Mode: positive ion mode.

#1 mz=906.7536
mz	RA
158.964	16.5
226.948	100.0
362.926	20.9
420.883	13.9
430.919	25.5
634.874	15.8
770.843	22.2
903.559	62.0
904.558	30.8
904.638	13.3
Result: Ion formula probably C58H100NO6+. Some main peaks are unassigned, so the spectrum may be mixed. It comes off at 12.1 min.

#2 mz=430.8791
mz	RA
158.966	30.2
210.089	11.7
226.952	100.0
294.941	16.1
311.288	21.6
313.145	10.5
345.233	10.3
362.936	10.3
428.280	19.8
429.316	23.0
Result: Likely inorganic or metal-containing ion. This scan alone may not settle the call. Confidence 0.63. It comes off at 10.6 min.

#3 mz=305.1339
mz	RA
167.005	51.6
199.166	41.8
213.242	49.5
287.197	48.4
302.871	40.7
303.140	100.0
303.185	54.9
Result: Ion formula probably C24H17+. Possibly formed in the source. It comes off at 10.9 min.

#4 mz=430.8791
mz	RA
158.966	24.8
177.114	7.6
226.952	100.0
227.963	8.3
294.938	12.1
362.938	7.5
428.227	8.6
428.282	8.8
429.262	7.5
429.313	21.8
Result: Likely inorganic or metal-containing ion. This scan alone may not settle the call. Confidence 0.57. It comes off at 11.2 min.

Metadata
Organism: Cyanobacteria
Acquired on: maXis
Preparation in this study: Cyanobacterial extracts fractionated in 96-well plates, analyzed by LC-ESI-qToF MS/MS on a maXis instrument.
Method: LC-ESI-qToF MS/MS, maXis
Data set: Cyanobacteria
MassIVE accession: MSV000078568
